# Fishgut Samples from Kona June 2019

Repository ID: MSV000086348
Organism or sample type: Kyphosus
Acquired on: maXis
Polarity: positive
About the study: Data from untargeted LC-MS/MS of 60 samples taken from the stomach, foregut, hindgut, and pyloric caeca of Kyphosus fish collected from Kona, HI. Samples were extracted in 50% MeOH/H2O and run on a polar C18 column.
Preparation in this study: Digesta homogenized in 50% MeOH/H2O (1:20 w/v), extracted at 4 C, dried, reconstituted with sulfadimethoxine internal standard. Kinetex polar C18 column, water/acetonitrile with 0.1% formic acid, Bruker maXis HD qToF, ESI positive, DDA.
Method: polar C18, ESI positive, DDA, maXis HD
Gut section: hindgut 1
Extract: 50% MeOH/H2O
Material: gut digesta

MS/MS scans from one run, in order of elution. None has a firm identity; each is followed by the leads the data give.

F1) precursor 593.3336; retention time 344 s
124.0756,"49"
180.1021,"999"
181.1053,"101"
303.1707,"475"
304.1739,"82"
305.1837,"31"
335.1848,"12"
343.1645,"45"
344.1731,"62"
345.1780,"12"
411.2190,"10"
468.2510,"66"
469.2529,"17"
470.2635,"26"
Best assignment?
Tentatively Urobilinogen, CCC1=C(C)C(Cc2[nH]c(Cc3[nH]c(CC4NC(=O)C(C)=C4CC)c(C)c3CCC(=O)O)c(CCC(=O)O)c2C)NC1=O (C33H44N4O6, [M+H]+). Likely class: Tetrapyrroles and derivatives.
Possible structures for C33H44N4O6 [M+H]+ (probability): Urobilinogen, CCC1=C(C)C(Cc2[nH]c(Cc3[nH]c(CC4NC(=O)C(C)=C4CC)c(C)c3CCC(=O)O)c(CCC(=O)O)c2C)NC1=O (0.65); CCC1=C(C)C(Cc2[nH]c(Cc3[nH]c(CC4NC(=O)C(CC)=C4C)c(C)c3CCC(=O)O)c(CCC(=O)O)c2C)NC1=O (0.06); other (0.29)
Assigned peaks: 124.0756 C7H10NO+; 180.1021 C10H14NO2+; 303.1707 C17H23N2O3+; 343.1645 C19H23N2O4+; 468.2510 C26H34N3O5+

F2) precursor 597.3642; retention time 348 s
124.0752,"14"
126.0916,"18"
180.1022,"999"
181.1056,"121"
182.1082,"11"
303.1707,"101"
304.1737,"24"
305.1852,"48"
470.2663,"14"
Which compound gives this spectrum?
Likely Stercobilinogen, CCC1C(=O)NC(Cc2[nH]c(Cc3[nH]c(CC4NC(=O)C(C)C4CC)c(C)c3CCC(=O)O)c(CCC(=O)O)c2C)C1C (C33H48N4O6, [M+H]+). Likely class: Tetrapyrroles and derivatives.
Possible structures for C33H48N4O6 [M+H]+ (probability): Stercobilinogen, CCC1C(=O)NC(Cc2[nH]c(Cc3[nH]c(CC4NC(=O)C(C)C4CC)c(C)c3CCC(=O)O)c(CCC(=O)O)c2C)C1C (0.70); other (0.30)
Assigned peaks: 180.1022 C10H14NO2+; 303.1707 C17H23N2O3+; 305.1852 C17H25N2O3+

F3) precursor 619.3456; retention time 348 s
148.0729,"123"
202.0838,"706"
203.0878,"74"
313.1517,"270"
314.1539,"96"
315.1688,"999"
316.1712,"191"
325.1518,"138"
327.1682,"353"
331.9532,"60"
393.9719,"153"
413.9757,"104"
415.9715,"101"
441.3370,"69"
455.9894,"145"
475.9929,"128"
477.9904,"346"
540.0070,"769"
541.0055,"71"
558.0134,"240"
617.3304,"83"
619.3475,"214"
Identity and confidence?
Tentatively Stercobilinogen, CCC1C(=O)NC(Cc2[nH]c(Cc3[nH]c(CC4NC(=O)C(C)C4CC)c(C)c3CCC(=O)O)c(CCC(=O)O)c2C)C1C (C33H48N4O6, [M+Na]+).
Possible structures for C33H48N4O6 [M+Na]+ (probability): Stercobilinogen, CCC1C(=O)NC(Cc2[nH]c(Cc3[nH]c(CC4NC(=O)C(C)C4CC)c(C)c3CCC(=O)O)c(CCC(=O)O)c2C)C1C (0.70); other (0.30)
Assigned peaks: 202.0838 C10H13NNaO2+; 315.1688 C16H24N2NaO3+; 441.3370 C29H45O3+; 619.3475 C33H48N4NaO6+ (precursor)

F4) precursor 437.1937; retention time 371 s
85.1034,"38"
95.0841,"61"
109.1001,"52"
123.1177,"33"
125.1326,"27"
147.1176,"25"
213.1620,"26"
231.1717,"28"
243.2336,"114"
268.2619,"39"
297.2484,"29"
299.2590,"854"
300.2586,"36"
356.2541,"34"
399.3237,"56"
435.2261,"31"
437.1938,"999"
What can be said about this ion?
Best ion formula, uncertain: C24H30NaO6+. This scan alone may not settle the call.

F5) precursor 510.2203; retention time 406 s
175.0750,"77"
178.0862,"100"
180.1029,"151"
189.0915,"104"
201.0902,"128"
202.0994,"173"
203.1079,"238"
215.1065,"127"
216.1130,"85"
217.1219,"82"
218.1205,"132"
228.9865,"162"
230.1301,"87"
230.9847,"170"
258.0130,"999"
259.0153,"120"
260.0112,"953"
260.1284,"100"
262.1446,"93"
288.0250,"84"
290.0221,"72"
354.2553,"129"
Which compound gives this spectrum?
Reads as calcium adduct ion (CaC16H39N4O10Na+).

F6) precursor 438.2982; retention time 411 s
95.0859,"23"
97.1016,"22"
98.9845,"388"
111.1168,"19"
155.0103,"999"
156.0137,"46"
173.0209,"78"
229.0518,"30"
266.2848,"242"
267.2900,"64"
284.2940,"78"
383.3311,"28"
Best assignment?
Likely formula C21H44NO6P ([M+H]+, ion C21H45NO6P+). Likely class: Glycerophospholipids.
Assigned peaks: 98.9845 H4O4P+; 155.0103 C3H8O5P+; 173.0209 C3H10O6P+; 266.2848 C18H36N+; 284.2940 C18H38NO+

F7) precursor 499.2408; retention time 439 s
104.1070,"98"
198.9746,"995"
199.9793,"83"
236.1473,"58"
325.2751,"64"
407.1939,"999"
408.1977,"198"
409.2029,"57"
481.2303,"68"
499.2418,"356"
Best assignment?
Low-mass fragments fit 104.1070 C5H14NO+. Formula candidates: C23H39N4O4S2+, score 0.14.

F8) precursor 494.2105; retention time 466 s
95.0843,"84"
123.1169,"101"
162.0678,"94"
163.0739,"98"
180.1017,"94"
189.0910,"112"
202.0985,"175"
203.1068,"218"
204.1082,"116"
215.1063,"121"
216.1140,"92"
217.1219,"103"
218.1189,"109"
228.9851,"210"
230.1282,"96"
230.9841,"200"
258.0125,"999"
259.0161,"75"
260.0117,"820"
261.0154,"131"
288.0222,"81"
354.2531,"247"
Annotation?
Low-mass fragments fit 123.1169 C9H15+.

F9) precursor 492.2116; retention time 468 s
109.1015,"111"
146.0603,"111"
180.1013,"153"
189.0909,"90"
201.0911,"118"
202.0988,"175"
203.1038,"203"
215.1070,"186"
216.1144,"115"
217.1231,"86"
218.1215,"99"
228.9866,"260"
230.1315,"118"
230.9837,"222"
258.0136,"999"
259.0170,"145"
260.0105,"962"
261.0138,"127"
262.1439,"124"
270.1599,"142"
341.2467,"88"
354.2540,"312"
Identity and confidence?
Low-mass fragments fit 109.1015 C8H13+.
